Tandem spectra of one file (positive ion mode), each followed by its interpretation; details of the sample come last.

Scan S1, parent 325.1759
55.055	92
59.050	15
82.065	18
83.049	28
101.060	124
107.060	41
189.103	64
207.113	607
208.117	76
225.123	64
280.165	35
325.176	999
Best ion formula, uncertain: C16H25N2O5+. This ion alone may not settle the call. Confidence 0.55. Elutes at 2.0 min.
Peak assignments: 55.055 C4H7+; 83.049 C5H7O+; 101.060 C5H9O2+; 107.060 C6H7N2+; 189.103 C11H13N2O+ (loss of C5H12O4); 207.113 C11H15N2O2+ (loss of C5H10O3); 225.123 C11H17N2O3+ (loss of C5H8O2); 325.176 C16H25N2O5+ precursor

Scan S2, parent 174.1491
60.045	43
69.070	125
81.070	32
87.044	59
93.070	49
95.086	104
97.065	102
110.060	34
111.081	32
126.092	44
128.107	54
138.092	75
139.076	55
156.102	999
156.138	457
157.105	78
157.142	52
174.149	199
Composition C9H20NO2+; not identified further. Much of the strong signal is not assigned to this ion. Elutes at 2.1 min.

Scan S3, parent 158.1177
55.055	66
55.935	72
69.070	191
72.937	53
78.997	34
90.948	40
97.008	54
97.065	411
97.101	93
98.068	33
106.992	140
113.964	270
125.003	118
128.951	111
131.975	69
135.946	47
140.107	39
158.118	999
Composition C8H16NO2+; not identified further. Elutes at 2.1 min.

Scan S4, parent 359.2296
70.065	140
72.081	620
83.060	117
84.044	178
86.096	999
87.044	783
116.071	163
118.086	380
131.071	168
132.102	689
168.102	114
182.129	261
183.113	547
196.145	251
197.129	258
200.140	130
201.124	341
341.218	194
Tentatively Gln-Val-Leu, CC(C)CC(NC(=O)C(NC(=O)C(N)CCC(N)=O)C(C)C)C(=O)O or a related isomer (C16H30N4O5, [M+H]+). Confidence 0.51. Elutes at 2.1 min.
Peak assignments: 70.065 C4H8N+; 72.081 C4H10N+; 83.060 C4H7N2+; 84.044 C4H6NO+; 86.096 C5H12N+; 87.044 C4H7O2+; 116.071 C5H10NO2+; 118.086 C5H12NO2+; 131.071 C6H11O3+; 132.102 C6H14NO2+; 168.102 C9H14NO2+ (loss of C7H17N3O3); 182.129 C9H16N3O+ (loss of C7H15NO4); 183.113 C9H15N2O2+ (loss of C7H16N2O3); 196.145 C10H18N3O+ (loss of C6H13NO4); 197.129 C10H17N2O2+ (loss of C6H14N2O3); 200.140 C9H18N3O2+ (loss of C7H13NO3); 201.124 C9H17N2O3+ (loss of C7H14N2O2); 341.218 C16H29N4O4+ (loss of H2O)
Chance of each structure for C16H30N4O5 [M+H]+: Gln-Val-Leu, CC(C)CC(NC(=O)C(NC(=O)C(N)CCC(N)=O)C(C)C)C(=O)O 0.33; Gln-Val-Ile, CCC(C)C(NC(=O)C(NC(=O)C(N)CCC(N)=O)C(C)C)C(=O)O 0.12; other 0.55

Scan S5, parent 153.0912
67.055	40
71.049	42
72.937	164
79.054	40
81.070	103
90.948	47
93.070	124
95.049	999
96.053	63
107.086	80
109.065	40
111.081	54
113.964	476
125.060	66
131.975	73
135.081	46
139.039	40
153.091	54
Ion C9H13O2+, likely [M+H]+ of C9H12O2; structure open. Confidence 0.77. Elutes at 2.1 min.
Peak assignments: 71.049 C4H7O+ (loss of C5H6O); 79.054 C6H7+ (loss of C3H6O2); 81.070 C6H9+ (loss of C3H4O2); 93.070 C7H9+ (loss of C2H4O2); 95.049 C6H7O+ (loss of C3H6O); 107.086 C8H11+ (loss of CH2O2); 109.065 C7H9O+ (loss of C2H4O); 111.081 C7H11O+ (loss of C2H2O); 125.060 C7H9O2+ (loss of C2H4); 135.081 C9H11O+ (loss of H2O); 153.091 C9H13O2+ precursor

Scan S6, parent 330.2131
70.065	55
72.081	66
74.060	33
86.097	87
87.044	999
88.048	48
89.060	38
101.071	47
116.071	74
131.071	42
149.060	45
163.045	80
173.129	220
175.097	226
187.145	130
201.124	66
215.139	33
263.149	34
Best ion formula, uncertain: C14H28N5O4+. The call may need more than this one scan. Confidence 0.66. Elutes at 2.1 min.
Peak assignments: 70.065 C4H8N+; 72.081 C4H10N+; 86.097 C5H12N+; 87.044 C4H7O2+; 101.071 C4H9N2O+; 116.071 C5H10NO2+; 131.071 C6H11O3+ (loss of C8H17N5O); 149.060 C9H9O2+ (loss of C5H19N5O2); 173.129 C8H17N2O2+ (loss of C6H11N3O2); 175.097 C8H15O4+ (loss of C6H13N5); 187.145 C9H19N2O2+ (loss of C5H9N3O2); 201.124 C9H17N2O3+ (loss of C5H11N3O)

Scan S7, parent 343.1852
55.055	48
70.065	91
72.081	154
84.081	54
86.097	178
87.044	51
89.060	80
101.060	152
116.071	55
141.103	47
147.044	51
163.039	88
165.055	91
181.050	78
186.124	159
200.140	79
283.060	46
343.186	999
Best ion formula, uncertain: C16H27N2O6+. This scan alone may not settle the call. Confidence 0.72. Elutes at 2.1 min.
Peak assignments: 55.055 C4H7+; 70.065 C4H8N+; 72.081 C4H10N+; 84.081 C5H10N+; 86.097 C5H12N+; 87.044 C4H7O2+; 89.060 C4H9O2+; 101.060 C5H9O2+; 116.071 C5H10NO2+; 141.103 C7H13N2O+; 147.044 C9H7O2+ (loss of C7H20N2O4); 163.039 C9H7O3+ (loss of C7H20N2O3); 165.055 C9H9O3+ (loss of C7H18N2O3); 181.050 C9H9O4+ (loss of C7H18N2O2); 343.186 C16H27N2O6+ precursor

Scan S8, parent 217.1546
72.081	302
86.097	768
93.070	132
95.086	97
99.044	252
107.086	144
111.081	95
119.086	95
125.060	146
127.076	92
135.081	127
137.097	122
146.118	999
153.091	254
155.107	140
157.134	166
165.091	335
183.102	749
Ion C10H21N2O3+, likely [M+H]+ of C10H20N2O3; structure open. Confidence 0.81. Elutes at 2.1 min.
Peak assignments: 72.081 C4H10N+ (loss of C6H11NO3); 86.097 C5H12N+ (loss of C5H9NO3); 93.070 C7H9+ (loss of C3H12N2O3); 95.086 C7H11+ (loss of C3H10N2O3); 99.044 C5H7O2+ (loss of C5H14N2O); 107.086 C8H11+ (loss of C2H10N2O3); 111.081 C7H11O+ (loss of C3H10N2O2); 119.086 C9H11+ (loss of CH10N2O3); 125.060 C7H9O2+ (loss of C3H12N2O); 127.076 C7H11O2+ (loss of C3H10N2O); 135.081 C9H11O+ (loss of CH10N2O2); 137.097 C9H13O+ (loss of CH8N2O2); 146.118 C7H16NO2+ (loss of C3H5NO); 153.091 C9H13O2+ (loss of CH8N2O); 155.107 C9H15O2+ (loss of CH6N2O); 157.134 C8H17N2O+ (loss of C2H4O2)

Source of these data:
Organism: Homo sapiens
Instrument: Q Exactive
Study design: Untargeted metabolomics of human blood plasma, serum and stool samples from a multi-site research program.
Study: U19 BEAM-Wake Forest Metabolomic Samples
Keywords: Serum, Plasma, Fecal
